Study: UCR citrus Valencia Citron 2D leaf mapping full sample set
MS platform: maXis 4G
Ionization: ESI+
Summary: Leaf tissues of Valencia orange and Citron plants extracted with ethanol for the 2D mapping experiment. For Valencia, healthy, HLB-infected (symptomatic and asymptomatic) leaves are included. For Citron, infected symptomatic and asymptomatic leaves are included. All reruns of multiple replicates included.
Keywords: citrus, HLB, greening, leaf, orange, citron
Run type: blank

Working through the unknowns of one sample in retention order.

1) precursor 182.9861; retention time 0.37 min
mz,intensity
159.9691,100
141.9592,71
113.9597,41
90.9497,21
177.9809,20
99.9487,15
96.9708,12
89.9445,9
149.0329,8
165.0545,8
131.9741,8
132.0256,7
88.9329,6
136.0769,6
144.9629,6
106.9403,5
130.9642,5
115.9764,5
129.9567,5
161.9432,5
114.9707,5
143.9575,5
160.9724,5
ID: Reads as inorganic or metal-containing ion.

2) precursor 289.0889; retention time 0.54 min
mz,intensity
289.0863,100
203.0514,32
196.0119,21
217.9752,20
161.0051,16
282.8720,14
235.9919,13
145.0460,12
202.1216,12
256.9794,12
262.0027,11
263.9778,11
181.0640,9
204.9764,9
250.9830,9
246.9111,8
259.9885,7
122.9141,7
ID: Tentative composition C10H18NaO8+. A better scan would help confirm this.

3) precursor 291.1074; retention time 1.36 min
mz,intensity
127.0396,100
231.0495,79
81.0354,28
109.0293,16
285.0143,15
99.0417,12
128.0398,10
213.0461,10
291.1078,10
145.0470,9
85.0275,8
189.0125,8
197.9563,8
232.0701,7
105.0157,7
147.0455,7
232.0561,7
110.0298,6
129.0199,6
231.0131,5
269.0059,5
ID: Tentative composition C12H19O8+. A better scan would help confirm this.

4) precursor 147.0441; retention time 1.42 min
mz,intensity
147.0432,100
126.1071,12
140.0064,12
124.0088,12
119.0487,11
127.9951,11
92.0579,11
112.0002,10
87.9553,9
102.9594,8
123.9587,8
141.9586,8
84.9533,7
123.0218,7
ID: Composition C9H7O2+; not identified further. A better scan would help confirm this.

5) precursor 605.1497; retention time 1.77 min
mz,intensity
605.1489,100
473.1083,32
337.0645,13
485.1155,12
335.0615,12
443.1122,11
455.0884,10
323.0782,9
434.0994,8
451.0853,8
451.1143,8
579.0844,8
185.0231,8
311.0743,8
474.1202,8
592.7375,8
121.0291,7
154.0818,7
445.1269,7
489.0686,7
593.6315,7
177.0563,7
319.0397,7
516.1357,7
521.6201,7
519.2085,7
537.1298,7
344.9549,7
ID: Tentative composition C26H30NaO15+. A better scan would help confirm this.

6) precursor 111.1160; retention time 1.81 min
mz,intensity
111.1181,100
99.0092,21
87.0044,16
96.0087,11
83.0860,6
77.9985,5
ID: No confident match or formula.

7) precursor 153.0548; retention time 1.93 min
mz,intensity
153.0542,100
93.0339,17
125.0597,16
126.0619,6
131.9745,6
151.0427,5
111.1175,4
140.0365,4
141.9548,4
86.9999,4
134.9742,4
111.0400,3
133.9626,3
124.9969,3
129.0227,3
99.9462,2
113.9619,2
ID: C8H9O3+; most likely C8H8O3 as [M+H]+. No structure assigned.

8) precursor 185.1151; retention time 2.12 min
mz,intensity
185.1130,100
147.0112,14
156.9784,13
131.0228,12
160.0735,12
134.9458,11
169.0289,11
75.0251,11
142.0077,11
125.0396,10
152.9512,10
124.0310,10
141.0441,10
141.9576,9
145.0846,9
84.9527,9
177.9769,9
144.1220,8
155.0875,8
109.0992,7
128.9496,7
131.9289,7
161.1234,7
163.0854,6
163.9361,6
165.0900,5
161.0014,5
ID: Tentative composition C8H18NaO3+. This ion alone may not settle the call. Much of the strong signal is not assigned to this ion.

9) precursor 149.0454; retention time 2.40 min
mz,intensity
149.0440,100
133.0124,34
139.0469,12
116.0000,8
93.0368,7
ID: Tentative composition C5H9O5+. A better scan would help confirm this.

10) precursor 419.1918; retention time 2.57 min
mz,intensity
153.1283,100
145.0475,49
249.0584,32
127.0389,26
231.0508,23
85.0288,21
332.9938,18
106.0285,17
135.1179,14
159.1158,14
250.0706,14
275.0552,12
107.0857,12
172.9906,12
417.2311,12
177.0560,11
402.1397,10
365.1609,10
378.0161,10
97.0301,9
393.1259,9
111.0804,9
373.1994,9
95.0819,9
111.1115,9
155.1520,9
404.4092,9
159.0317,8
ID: Tentative composition C19H31O10+. A better scan would help confirm this.

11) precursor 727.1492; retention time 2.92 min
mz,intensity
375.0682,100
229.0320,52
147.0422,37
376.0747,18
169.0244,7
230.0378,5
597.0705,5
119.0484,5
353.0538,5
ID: Assigned ions: 169.0244 C9H6NaO2+, 147.0422 C7H8NaO2+. Tentative composition C32H32NaO18+.

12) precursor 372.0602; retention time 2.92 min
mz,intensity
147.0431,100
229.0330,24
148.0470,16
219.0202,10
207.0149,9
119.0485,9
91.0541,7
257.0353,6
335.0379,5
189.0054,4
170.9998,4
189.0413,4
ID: No annotation.

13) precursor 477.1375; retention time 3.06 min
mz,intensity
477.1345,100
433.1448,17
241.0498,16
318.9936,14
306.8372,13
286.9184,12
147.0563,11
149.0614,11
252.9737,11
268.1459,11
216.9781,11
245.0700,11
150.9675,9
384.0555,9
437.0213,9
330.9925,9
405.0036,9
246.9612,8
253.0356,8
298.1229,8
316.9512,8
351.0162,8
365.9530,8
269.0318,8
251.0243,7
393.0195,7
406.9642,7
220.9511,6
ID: Tentative composition C21H26NaO11+. This ion alone may not settle the call.

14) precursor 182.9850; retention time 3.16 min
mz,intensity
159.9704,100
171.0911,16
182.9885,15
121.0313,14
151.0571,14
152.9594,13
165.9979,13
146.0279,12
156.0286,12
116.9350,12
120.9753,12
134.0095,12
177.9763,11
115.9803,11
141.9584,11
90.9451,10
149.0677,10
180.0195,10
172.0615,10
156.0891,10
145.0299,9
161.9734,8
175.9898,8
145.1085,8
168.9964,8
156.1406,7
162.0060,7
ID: Reads as inorganic or metal-containing ion. A better scan would help confirm this.

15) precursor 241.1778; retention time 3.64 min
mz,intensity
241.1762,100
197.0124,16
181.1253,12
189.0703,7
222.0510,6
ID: Composition C12H26NaO3+; not identified further. This ion alone may not settle the call.

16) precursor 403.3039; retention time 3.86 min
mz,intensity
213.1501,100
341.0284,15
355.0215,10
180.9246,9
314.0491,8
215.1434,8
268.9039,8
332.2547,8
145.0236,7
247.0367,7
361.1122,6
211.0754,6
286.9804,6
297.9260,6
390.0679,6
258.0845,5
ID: Tentative composition C20H44NaO6+. This ion alone may not settle the call.

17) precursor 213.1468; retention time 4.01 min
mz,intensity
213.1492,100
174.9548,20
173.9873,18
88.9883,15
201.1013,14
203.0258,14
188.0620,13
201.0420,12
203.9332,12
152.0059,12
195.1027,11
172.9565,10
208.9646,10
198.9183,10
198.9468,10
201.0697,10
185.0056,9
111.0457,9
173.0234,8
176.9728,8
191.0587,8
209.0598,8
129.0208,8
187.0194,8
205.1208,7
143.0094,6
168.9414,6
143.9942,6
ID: Tentative composition C12H21O3+. A better scan would help confirm this.

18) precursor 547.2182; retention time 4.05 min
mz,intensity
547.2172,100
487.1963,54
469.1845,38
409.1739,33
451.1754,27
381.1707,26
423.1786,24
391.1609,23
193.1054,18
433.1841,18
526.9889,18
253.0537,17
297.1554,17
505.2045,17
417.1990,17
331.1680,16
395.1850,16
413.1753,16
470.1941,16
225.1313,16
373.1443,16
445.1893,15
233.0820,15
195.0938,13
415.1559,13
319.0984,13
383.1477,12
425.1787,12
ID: Main product ions: 487.1963 C26H31O9+, 469.1845 C26H29O8+, 451.1754 C26H27O7+. Tentative composition C28H35O11+.

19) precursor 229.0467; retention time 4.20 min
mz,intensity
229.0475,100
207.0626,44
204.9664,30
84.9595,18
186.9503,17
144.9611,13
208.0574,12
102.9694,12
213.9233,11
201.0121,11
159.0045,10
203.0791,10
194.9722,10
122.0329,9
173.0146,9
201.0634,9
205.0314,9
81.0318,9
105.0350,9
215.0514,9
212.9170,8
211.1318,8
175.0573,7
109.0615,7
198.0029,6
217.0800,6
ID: Composition C11H10NaO4+; not identified further. This ion alone may not settle the call. Much of the strong signal is not assigned to this ion.
